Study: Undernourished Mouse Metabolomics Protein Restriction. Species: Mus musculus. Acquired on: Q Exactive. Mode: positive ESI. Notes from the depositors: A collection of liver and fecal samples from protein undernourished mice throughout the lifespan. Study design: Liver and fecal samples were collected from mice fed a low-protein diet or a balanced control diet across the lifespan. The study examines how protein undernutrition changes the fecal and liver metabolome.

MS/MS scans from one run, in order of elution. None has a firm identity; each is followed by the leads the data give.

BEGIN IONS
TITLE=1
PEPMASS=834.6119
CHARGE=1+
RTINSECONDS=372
81.0701 5 C6H9+
93.0702 5 C7H9+
95.0857 7 C7H11+
105.0701 7 C8H9+
107.0859 7 C8H11+
119.0860 7 C9H11+
121.1016 6 C9H13+
133.1017 6 C10H13+
145.1017 9 C11H13+
147.1173 5 C11H15+
157.1018 5 C12H13+
159.1176 10 C12H15+
185.1335 5 C14H17+
199.1485 6 C15H19+
213.1645 10 C16H21+
227.1801 6 C17H23+
245.1525 5
337.2538 5 C24H33O+
355.2638 100 C24H35O2+
373.2744 76 C24H37O3+
391.2851 7 C24H39O4+
426.3220 33 C24H44NO5+
END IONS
Tentatively cholic acid, CC(CCC(=O)O)C1CCC2C3C(O)CC4CC(O)CCC4(C)C3CC(O)C12C (C24H40O5, [2M+NH4]+). Class: Steroids and steroid derivatives. Another ion of the same compound would help confirm this. Estimated probability 0.53.

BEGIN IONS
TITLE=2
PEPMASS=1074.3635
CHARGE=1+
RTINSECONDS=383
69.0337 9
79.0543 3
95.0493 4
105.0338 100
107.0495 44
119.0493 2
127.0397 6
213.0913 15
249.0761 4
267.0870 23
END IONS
Fragments with one fitting formula: 127.0397 C6H7O3+, 107.0495 C7H7O+, 69.0337 C4H5O+.

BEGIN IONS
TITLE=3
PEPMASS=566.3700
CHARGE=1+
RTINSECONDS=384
55.0546 5 C4H7+
79.0548 5 C6H7+
81.0700 8 C6H9+
93.0702 9 C7H9+
95.0858 10 C7H11+
105.0701 9 C8H9+
107.0861 11 C8H11+
109.1012 6 C8H13+
119.0861 10 C9H11+
121.1019 6 C9H13+
133.1015 6 C10H13+
145.1019 13 C11H13+
147.1172 9 C11H15+
157.1018 6 C12H13+
159.1172 8 C12H15+
171.1163 5 C13H15+
185.1330 6 C14H17+
213.1639 9 C16H21+
239.1780 6
245.1549 5 C16H21O2+
355.2635 100 C24H35O2+
373.2727 21
END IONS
C31H52NO8+; most likely C31H48O8 as [M+NH4]+. No structure assigned. Estimated probability 0.77.

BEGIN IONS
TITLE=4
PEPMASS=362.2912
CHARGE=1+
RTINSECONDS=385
55.0546 43 C4H7+
67.0545 100 C5H7+
69.0700 25 C5H9+
71.0857 27 C5H11+
79.0545 34 C6H7+
81.0701 63 C6H9+
83.0858 32 C6H11+
93.0702 38 C7H9+
95.0858 32 C7H11+
97.1015 42 C7H13+
99.0807 25 C6H11O+
107.0856 24 C8H11+
109.1015 95 C8H13+
125.0968 30 C8H13O+
155.1069 48 C9H15O2+
173.1178 86 C9H17O3+ loss of C10H23NO2
187.1335 81 C10H19O3+ loss of C9H21NO2
195.1383 40 C12H19O2+ loss of C7H21NO3
203.1280 48 C10H19O4+ loss of C9H21NO
227.1650 22
277.2167 51 C18H29O2+ loss of CH11NO3
309.2423 25 C19H33O3+ loss of 2 H2O + NH3
END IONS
C19H40NO5+; most likely C19H36O5 as [M+NH4]+. No structure assigned. Class: Fatty Acyls. Estimated probability 0.99.

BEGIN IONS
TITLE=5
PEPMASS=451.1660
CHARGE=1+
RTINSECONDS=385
55.0546 28 C4H7+
57.0703 36 C4H9+
71.0494 15 C4H7O+
81.0700 12 C6H9+
82.9895 14 H4O3P+
83.0494 77 C5H7O+
91.0544 16 C7H7+
95.0859 14 C7H11+
117.0107 38
145.1016 12 C11H13+
147.0211 13 C5H8O3P+
165.0317 44 C5H10O4P+
175.0161 100 C6H8O4P+
227.0470 12 C10H12O4P+
231.0769 17
321.0312 12
331.1299 59
377.0922 16 C15H23O7P2+ loss of C4H10O
387.1952 24
395.1031 47 C15H25O8P2+ loss of C4H8
433.1561 33 C19H31O7P2+ loss of H2O
451.1647 77 C19H33O8P2+ (precursor)
END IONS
Ion formula probably C19H33O8P2+. Estimated probability 0.61.

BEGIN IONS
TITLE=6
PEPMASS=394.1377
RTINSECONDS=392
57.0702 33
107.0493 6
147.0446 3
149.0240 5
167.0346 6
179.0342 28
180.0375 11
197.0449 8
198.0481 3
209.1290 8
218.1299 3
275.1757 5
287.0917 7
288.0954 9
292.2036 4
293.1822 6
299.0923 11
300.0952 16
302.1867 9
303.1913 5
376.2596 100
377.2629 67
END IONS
Composition C23H21O6+; not identified further. What was isolated is the M+1 isotope of that ion.

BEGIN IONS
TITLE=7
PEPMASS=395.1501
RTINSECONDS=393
57.0703 2
79.0544 2
91.0546 2
107.0494 100 C7H7O+
141.0550 3
147.0442 3
149.0603 4 C9H9O2+
153.0551 18 C8H9O3+
165.0548 3
177.0551 21 C10H9O3+
179.0342 3
183.0657 11 C9H11O4+
195.0657 38 C10H11O4+
207.0658 4
283.0969 3
289.1077 21 C16H17O5+ loss of C7H6O
301.1076 49 C17H17O5+ loss of C6H6O
377.2627 8
378.2662 3
END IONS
Tentatively COc1cc(O)c(Cc2ccccc2O)c(O)c1C(=O)CCc1ccc(O)cc1 (C23H22O6, [M+H]+). Estimated probability 0.60.
Structure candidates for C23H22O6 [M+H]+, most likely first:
COc1cc(O)c(Cc2ccccc2O)c(O)c1C(=O)CCc1ccc(O)cc1, p=0.60
not listed, p=0.40

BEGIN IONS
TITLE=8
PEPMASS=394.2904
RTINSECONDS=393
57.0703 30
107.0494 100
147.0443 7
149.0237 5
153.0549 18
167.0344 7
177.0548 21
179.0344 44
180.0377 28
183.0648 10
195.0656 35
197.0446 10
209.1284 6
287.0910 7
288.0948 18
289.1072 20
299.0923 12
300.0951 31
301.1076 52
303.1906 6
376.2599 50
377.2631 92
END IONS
Ion formula probably C21H37N4O3+. What was isolated is the M+1 isotope of that ion.

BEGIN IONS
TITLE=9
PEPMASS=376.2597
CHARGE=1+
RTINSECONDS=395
53.0024 1
57.0702 42 C4H9+ from *C(C)(C)C
125.0712 5 C6H9N2O+
126.0554 4 C6H8NO2+
208.1440 2
209.1293 8 C11H17N2O2+ loss of C10H17NO
218.1285 3 C12H16N3O+ loss of C9H18O2
219.1136 2 C12H15N2O2+ loss of C9H19NO
263.1606 2
275.1754 6 C16H23N2O2+ from *c1cc(NC(=O)C(C)(C)C)cc(NC(=O)C(C)(C)C)c1
292.2013 7
293.1869 9 C16H25N2O3+ loss of C5H9N
302.1864 13 C17H24N3O2+ loss of C4H10O
330.7608 2
376.2599 100 C21H34N3O3+ (precursor)
END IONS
Likely CC(C)(C)C(=O)Nc1cc(NC(=O)C(C)(C)C)cc(NC(=O)C(C)(C)C)c1 (C21H33N3O3, [M+H]+). Class: Benzene and substituted derivatives. Estimated probability 0.75.
Structure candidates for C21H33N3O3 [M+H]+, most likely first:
CC(C)(C)C(=O)Nc1cc(NC(=O)C(C)(C)C)cc(NC(=O)C(C)(C)C)c1, p=0.75
not listed, p=0.25

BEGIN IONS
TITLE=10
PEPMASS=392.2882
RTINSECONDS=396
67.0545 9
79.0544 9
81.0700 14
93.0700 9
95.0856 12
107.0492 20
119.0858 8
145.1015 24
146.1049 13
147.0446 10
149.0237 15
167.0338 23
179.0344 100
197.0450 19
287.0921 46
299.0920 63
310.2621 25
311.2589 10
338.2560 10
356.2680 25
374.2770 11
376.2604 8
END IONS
Likely 12-Ketolithocholic acid, CC(CCC(=O)O)C1CCC2C3CCC4CC(O)CCC4(C)C3CC(=O)C12C or a close isomer (C24H38O4, [M+H]+). What was isolated is the M+1 isotope of that ion. Estimated probability 0.77.

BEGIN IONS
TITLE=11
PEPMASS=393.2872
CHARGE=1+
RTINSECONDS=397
57.0702 23 C4H9+ from *C(C)(C)C
107.0494 4 C7H7O+
147.0443 4
149.0235 4 C8H5O3+
167.0341 6
179.0343 28
197.0449 5
209.1288 5 C11H17N2O2+ loss of C10H20N2O
218.1284 2
275.1756 4
287.0917 12
292.2019 4
293.1864 5 C16H25N2O3+ loss of C5H12N2
299.0918 17
302.1866 10
376.2597 100 C21H34N3O3+ loss of NH3
END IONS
Likely CC(C)(C)C(=O)Nc1cc(NC(=O)C(C)(C)C)cc(NC(=O)C(C)(C)C)c1 (C21H33N3O3, [M+NH4]+). Estimated probability 0.75.
Structure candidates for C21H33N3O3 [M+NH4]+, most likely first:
CC(C)(C)C(=O)Nc1cc(NC(=O)C(C)(C)C)cc(NC(=O)C(C)(C)C)c1, p=0.75
not listed, p=0.25

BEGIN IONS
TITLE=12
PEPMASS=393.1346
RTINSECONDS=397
57.0703 20 C4H9+
107.0495 10 C7H7O+
121.0288 4 C7H5O2+
147.0443 7 C9H7O2+
149.0238 7 C8H5O3+
167.0343 12 C8H7O4+
179.0344 48 C9H7O4+
197.0451 12 C9H9O5+ loss of C14H12O
209.1293 6
218.1294 3
275.1759 4
287.0919 21 C16H15O5+ loss of C7H6O
292.2018 4
293.1872 5
299.0920 35 C17H15O5+ loss of C6H6O
302.1869 8
376.2599 100
END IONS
Composition C23H21O6+; not identified further. Class: Diarylheptanoids. Estimated probability 1.00.

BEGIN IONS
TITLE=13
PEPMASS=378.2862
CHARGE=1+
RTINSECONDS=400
55.0546 17 C4H7+
57.0339 8 C3H5O+
57.0703 14 C4H9+
67.0545 21 C5H7+
69.0702 21 C5H9+
71.0855 12 C5H11+
81.0702 24 C6H9+
83.0857 24 C6H11+
93.0703 21 C7H9+
95.0861 23 C7H11+
97.0652 12 C6H9O+
97.1016 13 C7H13+
107.0858 12 C8H11+
109.1015 15 C8H13+
121.1015 14 C9H13+
123.1173 13 C9H15+
135.1173 15 C10H15+
149.1327 9 C11H17+
223.2064 9
287.2225 36 C16H31O4+ loss of C3H9NO2
325.2373 56 C19H33O4+ loss of 2 H2O + NH3
343.2483 100 C19H35O5+ loss of H2O + NH3
END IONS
A weak lead: MG 16:1;O2, C19H36O6, [M+NH4]+. Estimated probability 0.58.

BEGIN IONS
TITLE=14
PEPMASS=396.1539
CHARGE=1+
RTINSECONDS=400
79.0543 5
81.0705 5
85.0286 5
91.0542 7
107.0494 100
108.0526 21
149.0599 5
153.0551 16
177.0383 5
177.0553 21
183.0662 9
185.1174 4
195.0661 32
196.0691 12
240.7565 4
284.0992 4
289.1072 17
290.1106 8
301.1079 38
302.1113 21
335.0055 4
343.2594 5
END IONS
Tentative formulas, best first: C19H23N3NaO5+, score 0.10; C14H27N3O8P+, score 0.08. Fragments with one fitting formula: 153.0551 C8H9O3+, 107.0494 C7H7O+, 91.0542 C7H7+.

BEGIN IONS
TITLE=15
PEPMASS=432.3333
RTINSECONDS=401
55.0546 2
57.0703 5 C4H9+
69.0337 8 C4H5O+
71.0493 4 C4H7O+
83.0493 8 C5H7O+
85.0286 2
91.0545 5 C7H7+
101.0600 2
105.0702 7 C8H9+
107.0859 23 C8H11+
111.0443 2
119.0859 100 C9H11+
129.0552 3
133.0652 3
135.0809 29 C9H11O+
175.0160 25
231.0789 2
275.0683 3
281.1402 3
331.1309 20
387.1937 27
415.2111 4
END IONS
Ion formula probably C23H46NO6+. Another ion of the same compound would help confirm this. Estimated probability 0.53.
